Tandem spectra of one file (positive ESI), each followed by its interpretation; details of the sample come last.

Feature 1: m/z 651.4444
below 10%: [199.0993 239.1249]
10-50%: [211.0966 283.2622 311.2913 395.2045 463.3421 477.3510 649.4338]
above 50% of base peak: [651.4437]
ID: Formula: undetermined. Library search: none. It comes off at 8.1 min.

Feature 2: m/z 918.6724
below 10%: [177.1143 283.2620 309.2775 [C20H37O2+] 313.3011 355.3200 901.6470 [C46H93O16+ (loss of NH3)]]
10-50%: [133.0867 312.2983 918.6741 [precursor]]
above 50% of base peak: [311.2940 [C20H39O2+]]
ID: Tentatively CCCCCCCCCCCCCCCCCC(=O)OCCOCCOCCOCCOCCOCCOCCOCCOCCOCCOCCOCCOCCOCCO or a related isomer (C46H92O16, [M+NH4]+). It comes off at 8.0 min.
Ranked candidates for C46H92O16 [M+NH4]+: CCCCCCCCCCCCCCCCCC(=O)OCCOCCOCCOCCOCCOCCOCCOCCOCCOCCOCCOCCOCCOCCO (0.51); not listed (0.49)

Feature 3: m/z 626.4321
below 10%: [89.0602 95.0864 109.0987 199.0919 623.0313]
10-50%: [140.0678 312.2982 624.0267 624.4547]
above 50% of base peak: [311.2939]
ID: Fragments with one fitting formula: 95.0864 C7H11+, 89.0602 C4H9O2+. Formula: undetermined. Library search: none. It comes off at 7.6 min.

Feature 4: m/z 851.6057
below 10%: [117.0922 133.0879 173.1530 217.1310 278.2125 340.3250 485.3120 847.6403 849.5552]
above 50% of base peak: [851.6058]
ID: Tentative composition C43H88NaO14+. Another ion of the same compound would help confirm this. It comes off at 7.5 min.

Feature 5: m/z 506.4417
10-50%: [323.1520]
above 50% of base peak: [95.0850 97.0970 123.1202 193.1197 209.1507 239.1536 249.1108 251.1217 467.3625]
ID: Ion formula C28H60NO6+; adduct and structure open. This scan alone may not settle the call. It comes off at 8.0 min.

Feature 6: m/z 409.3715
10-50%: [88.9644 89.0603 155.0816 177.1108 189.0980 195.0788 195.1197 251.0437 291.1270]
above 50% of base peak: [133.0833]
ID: Fragments with one fitting formula: 89.0603 C4H9O2+. Formula: undetermined. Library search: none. It comes off at 7.3 min.

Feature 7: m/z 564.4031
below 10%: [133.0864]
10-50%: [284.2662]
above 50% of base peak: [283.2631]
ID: Tentative formulas, best first: C29H59NO7P+ (score 0.55, explains 74%); C36H54NO4+ (score 0.22, explains 69%). Top candidate: [M+H]+ of C29H58NO7P. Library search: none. It comes off at 7.3 min.

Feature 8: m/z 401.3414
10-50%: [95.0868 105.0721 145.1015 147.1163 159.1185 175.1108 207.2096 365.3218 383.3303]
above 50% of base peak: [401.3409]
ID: [M+H]+ of C27H44O2; probably 7-Oxocholesterol, CC(C)CCCC(C)C1CCC2C3C(=O)C=C4CC(O)CCC4(C)C3CCC12C or a near isomer. It comes off at 8.1 min.

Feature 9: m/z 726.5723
10-50%: [89.0592 97.1007 [C7H13+] 177.1143 221.1339 [C17H17+] 283.2615 709.5391 723.4883 724.5034 726.5699 [precursor]]
above 50% of base peak: [133.0862]
ID: Tentative composition C38H80NO11+. It comes off at 7.9 min.

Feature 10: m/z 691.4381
10-50%: [189.1108 227.1250 [C10H20NaO4+] 284.2632 397.2240 [C21H33O7+] 437.2109 483.3678 505.3492 [C28H50NaO6+ (loss of C9H14O4)] 689.4568]
above 50% of base peak: [283.2614 691.4423 [precursor]]
ID: Tentative composition C37H64NaO10+. It comes off at 8.1 min.

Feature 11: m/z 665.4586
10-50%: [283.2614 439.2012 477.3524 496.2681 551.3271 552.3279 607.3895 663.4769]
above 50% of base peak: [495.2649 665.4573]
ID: Ion formula C36H66NaO9+; adduct and structure open. This scan alone may not settle the call. Much of the strong signal is not assigned to this ion. It comes off at 8.2 min.

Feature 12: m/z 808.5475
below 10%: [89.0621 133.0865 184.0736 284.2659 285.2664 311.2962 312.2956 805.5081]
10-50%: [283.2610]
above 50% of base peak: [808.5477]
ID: Tentative composition C45H79NO9P+. This scan alone may not settle the call. It comes off at 7.4 min.

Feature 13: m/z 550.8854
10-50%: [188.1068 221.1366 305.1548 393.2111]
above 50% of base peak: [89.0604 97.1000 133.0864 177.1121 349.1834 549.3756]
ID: Fragments with one fitting formula: 89.0604 C4H9O2+. Formula: undetermined. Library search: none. It comes off at 7.7 min.

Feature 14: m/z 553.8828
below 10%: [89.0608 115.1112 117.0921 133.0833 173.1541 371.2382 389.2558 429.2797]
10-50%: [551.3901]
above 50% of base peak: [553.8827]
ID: Fragments with one fitting formula: 173.1541 C10H21O2+, 117.0921 C6H13O2+, 89.0608 C4H9O2+. Formula: undetermined. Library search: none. It comes off at 8.2 min.

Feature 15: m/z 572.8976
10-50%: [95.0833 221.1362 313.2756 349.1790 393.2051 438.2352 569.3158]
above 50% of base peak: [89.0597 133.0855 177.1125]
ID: Fragments with one fitting formula: 89.0597 C4H9O2+. Formula: undetermined. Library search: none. It comes off at 7.7 min.

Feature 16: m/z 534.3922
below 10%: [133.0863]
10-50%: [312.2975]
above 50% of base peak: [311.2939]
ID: Tentative formulas, best first: C28H57NO6P+ (score 0.60, explains 65%). Top candidate: [M+H]+ of C28H56NO6P. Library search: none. It comes off at 7.9 min.

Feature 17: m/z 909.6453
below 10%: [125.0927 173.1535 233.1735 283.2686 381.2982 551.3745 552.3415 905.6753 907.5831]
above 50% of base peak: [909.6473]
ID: Tentative composition C46H94NaO15+. Another ion of the same compound would help confirm this. It comes off at 7.7 min.

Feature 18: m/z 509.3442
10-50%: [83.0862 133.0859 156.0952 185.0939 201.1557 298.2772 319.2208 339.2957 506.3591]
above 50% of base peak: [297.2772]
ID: Tentative composition C29H49O7+. This scan alone may not settle the call. It comes off at 7.6 min.

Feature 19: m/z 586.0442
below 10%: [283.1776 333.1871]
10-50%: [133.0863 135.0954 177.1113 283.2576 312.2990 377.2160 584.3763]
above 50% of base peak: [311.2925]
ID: Formula: undetermined. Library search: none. It comes off at 7.6 min.

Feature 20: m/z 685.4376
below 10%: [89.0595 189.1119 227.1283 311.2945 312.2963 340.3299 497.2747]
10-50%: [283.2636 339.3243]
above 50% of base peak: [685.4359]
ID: Tentative composition C42H63NaO4P+. Another ion of the same compound would help confirm this. It comes off at 8.3 min.

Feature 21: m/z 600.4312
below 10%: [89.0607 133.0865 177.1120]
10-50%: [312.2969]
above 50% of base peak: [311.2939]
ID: Tentative formulas, best first: C29H62NO11+ (score 0.22, explains 73%). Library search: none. It comes off at 7.8 min.

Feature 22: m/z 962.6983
below 10%: [133.0863 177.1120 [C8H17O4+]]
10-50%: [312.2977 962.6967 [precursor]]
above 50% of base peak: [311.2947 [C20H39O2+]]
ID: Likely formula C48H96O17 ([M+NH4]+, ion C48H100NO17+). It comes off at 7.9 min.
Ranked candidates for C48H96O17 [M+NH4]+: CCCCCCCCCCCCCCCCCC(=O)OCCOCCOCCOCCOCCOCCOCCOCCOCCOCCOCCOCCOCCOCCOCCO (in silico) (0.16); not listed (0.84)

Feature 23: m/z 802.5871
below 10%: [209.1161 [C12H17O3+] 221.1402 311.2931 [C20H39O2+] 556.2621 702.4124 799.4527]
10-50%: [133.0872 284.2665 473.2921]
above 50% of base peak: [283.2646]
ID: Tentative composition C40H84NO14+. It comes off at 7.4 min.

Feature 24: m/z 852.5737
below 10%: [133.0862 283.2638 284.2661 285.2707 311.2942 [C20H39O2+]]
above 50% of base peak: [852.5729 [precursor]]
ID: Tentative composition C47H83NO10P+. It comes off at 7.4 min.

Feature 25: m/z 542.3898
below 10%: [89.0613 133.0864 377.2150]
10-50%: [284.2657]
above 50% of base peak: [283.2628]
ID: Tentative composition C26H56NO10+. This spectrum alone may not be enough to confirm it. It comes off at 7.3 min.

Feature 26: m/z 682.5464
10-50%: [89.0609 95.0859 [C7H11+] 97.1023 111.1166 [C8H15+] 177.1122 415.2524 [C18H39O10+] 416.2537 665.5196 [C36H73O10+ (loss of NH3)] 682.5424 [precursor]]
above 50% of base peak: [133.0859]
ID: Tentatively CCCCCCCCC=CCCCCCCCCOCCOCCOCCOCCOCCOCCOCCOCCOCCO or a related isomer (C36H72O10, [M+NH4]+). Likely class: Organooxygen compounds. It comes off at 7.9 min.
Ranked candidates for C36H72O10 [M+NH4]+: CCCCCCCCC=CCCCCCCCCOCCOCCOCCOCCOCCOCCOCCOCCOCCO (0.53); not listed (0.47)

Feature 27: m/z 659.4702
below 10%: [383.2059 469.3526 [C25H50NaO6+ (loss of C9H18O4)]]
10-50%: [125.0959 [C8H13O+] 177.1122 189.1115 [C9H17O4+] 213.1121 [C11H17O4+] 227.1273 [C12H19O4+] 283.2607 284.2637]
above 50% of base peak: [659.4703 [precursor]]
ID: Tentatively CCCCCCCCCCCCCCCCCC(=O)OCCOCCOCCOCCOCCOCCOCCOCCO or a related isomer (C34H68O10, [M+Na]+). Likely class: Fatty Acyls. Another ion of the same compound would help confirm this. It comes off at 8.1 min.

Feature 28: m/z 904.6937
10-50%: [89.0601 [C4H9O2+] 177.1129 [C8H17O4+] 221.1370 284.2641 341.3405 [C22H45O2+] 385.3678 [C24H49O3+] 887.6661 [C46H95O15+ (loss of NH3)] 904.6912 [precursor]]
above 50% of base peak: [133.0863 283.2634]
ID: Tentative composition C46H98NO15+. It comes off at 8.3 min.
Ranked candidates for C46H94O15 [M+NH4]+: CCCCCCCCCCCCCCCCCCOCCOCCOCCOCCOCCOCCOCCOCCOCCOCCOCCOCCOCCOCCO (0.31); not listed (0.69)

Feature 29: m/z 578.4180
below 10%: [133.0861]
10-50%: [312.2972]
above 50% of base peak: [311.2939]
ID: Tentative formulas, best first: C30H61NO7P+ (score 0.64, explains 63%). Top candidate: [M+H]+ of C30H60NO7P. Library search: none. It comes off at 7.8 min.

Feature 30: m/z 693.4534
below 10%: [189.1087 211.0941 [C9H16NaO4+] 227.1289 [C12H19O4+] 284.2656 506.3563 691.4691]
10-50%: [283.2624 437.2159 [C21H34NaO8+] 505.3495]
above 50% of base peak: [693.4537 [precursor]]
ID: Tentative composition C37H66NaO10+. It comes off at 8.2 min.

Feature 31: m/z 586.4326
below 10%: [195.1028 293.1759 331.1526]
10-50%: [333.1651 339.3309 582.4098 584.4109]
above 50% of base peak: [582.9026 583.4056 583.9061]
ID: Formula: undetermined. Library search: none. It comes off at 8.3 min.

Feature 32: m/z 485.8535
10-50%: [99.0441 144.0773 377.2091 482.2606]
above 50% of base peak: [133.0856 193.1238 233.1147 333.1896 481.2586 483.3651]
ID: Formula: undetermined. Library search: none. It comes off at 8.3 min.

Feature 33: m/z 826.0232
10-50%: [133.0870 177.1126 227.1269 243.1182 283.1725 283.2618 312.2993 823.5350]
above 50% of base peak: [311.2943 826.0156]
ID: Formula: undetermined. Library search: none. It comes off at 7.6 min.

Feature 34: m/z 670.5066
below 10%: [227.1255 377.2164 667.4549]
10-50%: [89.0601 [C4H9O2+] 133.0855 177.1136 284.2651 311.2923 312.2998]
above 50% of base peak: [283.2638]
ID: Tentatively CCCCCCCCCCCCCCCC(=O)OCCOCCOCCOCCOCCOCCOCCOCCOCCO or a related isomer (C34H68O11, [M+NH4]+). This scan alone may not settle the call. It comes off at 7.5 min.
Ranked candidates for C34H68O11 [M+NH4]+: CCCCCCCCCCCCCCCC(=O)OCCOCCOCCOCCOCCOCCOCCOCCOCCO (0.60); not listed (0.40)

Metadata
Organism or sample type: Homo sapiens
Instrument: maXis
Method: reverse phase C18, ESI positive, maXis Impact HD
Material: hand skin swab
Treatment: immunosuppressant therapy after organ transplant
Side: Left
Extract: methanol 100%
Clinical group: transplant recipients, chronic illness
Time: clinic visit
Project: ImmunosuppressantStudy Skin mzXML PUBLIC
